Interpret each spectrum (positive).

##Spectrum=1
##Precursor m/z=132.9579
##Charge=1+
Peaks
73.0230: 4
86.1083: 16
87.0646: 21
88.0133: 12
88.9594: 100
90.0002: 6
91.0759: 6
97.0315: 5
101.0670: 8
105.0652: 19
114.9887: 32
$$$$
Likely inorganic or metal-containing ion. A better scan would help confirm this. Observed at 7.1 min.

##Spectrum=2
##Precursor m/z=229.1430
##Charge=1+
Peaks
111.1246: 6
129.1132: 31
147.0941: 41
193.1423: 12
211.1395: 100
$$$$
Ion formula probably C12H21O4+. A better scan would help confirm this. Some main peaks are unassigned, so the spectrum may be mixed. Observed at 7.1 min.

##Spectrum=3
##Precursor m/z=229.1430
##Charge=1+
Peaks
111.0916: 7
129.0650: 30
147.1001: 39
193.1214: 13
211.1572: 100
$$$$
Ion formula probably C12H21O4+. A better scan would help confirm this. Some main peaks are unassigned, so the spectrum may be mixed. Observed at 7.1 min.

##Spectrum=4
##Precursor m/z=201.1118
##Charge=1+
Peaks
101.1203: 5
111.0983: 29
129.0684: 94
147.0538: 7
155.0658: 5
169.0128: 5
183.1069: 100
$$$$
Ion formula probably C10H17O4+. A better scan would help confirm this. Some main peaks are unassigned, so the spectrum may be mixed. Observed at 7.1 min.

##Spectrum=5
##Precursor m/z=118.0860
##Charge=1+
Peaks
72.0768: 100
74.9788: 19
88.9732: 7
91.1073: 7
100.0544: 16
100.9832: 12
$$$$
Ion formula probably C5H12NO2+. Observed at 7.1 min.

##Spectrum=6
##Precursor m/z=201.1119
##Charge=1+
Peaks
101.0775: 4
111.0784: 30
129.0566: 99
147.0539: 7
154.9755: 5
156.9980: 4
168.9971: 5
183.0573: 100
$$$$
Ion formula probably C10H17O4+. A better scan would help confirm this. Some main peaks are unassigned, so the spectrum may be mixed. Observed at 7.0 min.

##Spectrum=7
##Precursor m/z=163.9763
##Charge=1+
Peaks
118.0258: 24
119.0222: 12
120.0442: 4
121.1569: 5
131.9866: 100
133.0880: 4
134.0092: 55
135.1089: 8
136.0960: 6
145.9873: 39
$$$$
Likely inorganic or metal-containing ion. A better scan would help confirm this. Observed at 7.0 min.

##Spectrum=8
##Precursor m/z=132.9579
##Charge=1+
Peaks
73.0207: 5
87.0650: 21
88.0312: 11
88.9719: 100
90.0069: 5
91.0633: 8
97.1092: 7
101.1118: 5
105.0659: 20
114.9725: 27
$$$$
Likely inorganic or metal-containing ion. A better scan would help confirm this. Observed at 7.0 min.

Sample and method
Sample origin: Homo sapiens
Instrument: LTQ Orbitrap Velos (Thermo Scientific)
Sample: material: maternal plasma
Project: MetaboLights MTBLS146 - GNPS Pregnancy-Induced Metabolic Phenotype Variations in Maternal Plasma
